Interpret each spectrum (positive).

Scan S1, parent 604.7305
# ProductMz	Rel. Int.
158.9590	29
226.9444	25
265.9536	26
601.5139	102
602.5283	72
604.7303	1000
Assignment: Likely inorganic or metal-containing ion. (p = 0.65). Eluted at 608 s.

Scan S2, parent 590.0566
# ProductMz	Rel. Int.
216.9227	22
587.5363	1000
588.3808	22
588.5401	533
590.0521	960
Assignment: Likely inorganic or metal-containing ion. (p = 0.80). Eluted at 612 s.

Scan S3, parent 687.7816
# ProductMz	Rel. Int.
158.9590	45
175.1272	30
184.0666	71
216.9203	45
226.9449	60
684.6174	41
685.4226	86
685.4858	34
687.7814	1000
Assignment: Likely inorganic or metal-containing ion. (p = 0.80). Eluted at 624 s.

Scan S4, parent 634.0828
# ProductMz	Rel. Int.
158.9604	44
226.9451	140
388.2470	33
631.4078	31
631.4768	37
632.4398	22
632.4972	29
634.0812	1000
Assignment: Likely inorganic or metal-containing ion. (p = 0.80). Eluted at 601 s.

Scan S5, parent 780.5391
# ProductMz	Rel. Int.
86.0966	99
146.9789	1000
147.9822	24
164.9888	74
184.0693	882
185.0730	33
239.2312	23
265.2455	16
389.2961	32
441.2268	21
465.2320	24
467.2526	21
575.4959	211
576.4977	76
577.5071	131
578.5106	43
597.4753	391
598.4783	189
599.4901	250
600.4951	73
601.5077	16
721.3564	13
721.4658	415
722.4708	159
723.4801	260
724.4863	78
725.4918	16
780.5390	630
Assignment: Neutral losses: C3H9N to 721.4658. Small ions: 86.0966 C5H12N+. Eluted at 592 s.

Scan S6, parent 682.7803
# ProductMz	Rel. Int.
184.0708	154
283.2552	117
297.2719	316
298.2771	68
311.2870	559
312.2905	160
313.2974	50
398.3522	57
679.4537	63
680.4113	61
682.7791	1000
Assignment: Likely inorganic or metal-containing ion. A better scan would help confirm this. (p = 0.78). Eluted at 606 s.

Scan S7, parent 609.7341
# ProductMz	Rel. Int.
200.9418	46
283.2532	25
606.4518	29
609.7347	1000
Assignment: Likely inorganic or metal-containing ion. A better scan would help confirm this. (p = 0.71). Eluted at 624 s.

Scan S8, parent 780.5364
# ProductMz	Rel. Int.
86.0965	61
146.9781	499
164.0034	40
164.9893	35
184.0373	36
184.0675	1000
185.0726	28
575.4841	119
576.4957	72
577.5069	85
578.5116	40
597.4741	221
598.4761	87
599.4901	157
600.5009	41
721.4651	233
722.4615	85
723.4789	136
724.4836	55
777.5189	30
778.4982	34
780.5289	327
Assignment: Neutral losses: C3H9N to 721.4651. Small ions: 86.0965 C5H12N+. Eluted at 624 s.

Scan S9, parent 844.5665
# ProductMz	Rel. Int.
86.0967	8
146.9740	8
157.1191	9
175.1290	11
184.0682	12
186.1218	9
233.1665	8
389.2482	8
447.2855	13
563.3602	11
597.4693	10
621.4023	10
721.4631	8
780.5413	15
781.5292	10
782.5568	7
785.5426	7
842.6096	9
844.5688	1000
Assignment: Tentative composition C45H83NO11P+. A better scan would help confirm this. Eluted at 603 s.

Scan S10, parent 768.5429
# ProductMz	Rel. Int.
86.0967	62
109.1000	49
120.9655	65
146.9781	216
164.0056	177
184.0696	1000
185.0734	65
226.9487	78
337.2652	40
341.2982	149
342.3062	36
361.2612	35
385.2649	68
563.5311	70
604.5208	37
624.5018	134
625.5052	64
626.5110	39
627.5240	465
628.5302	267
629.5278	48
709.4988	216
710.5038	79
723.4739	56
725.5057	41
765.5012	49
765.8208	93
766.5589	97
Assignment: Neutral losses: C2H8NO4P to 627.5240. Small ions: 86.0967 C5H12N+. Eluted at 596 s.

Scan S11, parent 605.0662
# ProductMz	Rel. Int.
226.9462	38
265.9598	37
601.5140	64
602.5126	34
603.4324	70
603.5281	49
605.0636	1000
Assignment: Likely inorganic or metal-containing ion. (p = 0.65). Eluted at 609 s.

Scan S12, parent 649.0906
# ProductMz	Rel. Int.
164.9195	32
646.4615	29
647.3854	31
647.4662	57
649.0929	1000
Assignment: Likely inorganic or metal-containing ion. A better scan would help confirm this. (p = 0.78). Eluted at 597 s.

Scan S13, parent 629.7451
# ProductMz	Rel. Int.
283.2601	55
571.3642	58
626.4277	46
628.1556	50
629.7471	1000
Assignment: Likely inorganic or metal-containing ion. A better scan would help confirm this. (p = 0.76). Eluted at 587 s.

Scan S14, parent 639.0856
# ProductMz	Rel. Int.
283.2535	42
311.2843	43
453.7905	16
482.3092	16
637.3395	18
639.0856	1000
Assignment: Likely inorganic or metal-containing ion. A better scan would help confirm this. (p = 0.78). Eluted at 617 s.

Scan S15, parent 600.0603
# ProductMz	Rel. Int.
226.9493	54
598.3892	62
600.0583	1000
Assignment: Likely inorganic or metal-containing ion. A better scan would help confirm this. (p = 0.78). Eluted at 589 s.

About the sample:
Organism or sample type: Mus musculus
Instrument: impact
Preparation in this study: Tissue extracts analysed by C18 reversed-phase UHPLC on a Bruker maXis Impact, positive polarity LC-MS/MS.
Method: C18 RP-UHPLC positive maXis Impact
Treatment: GBS colonization
Material: cervix
Tags: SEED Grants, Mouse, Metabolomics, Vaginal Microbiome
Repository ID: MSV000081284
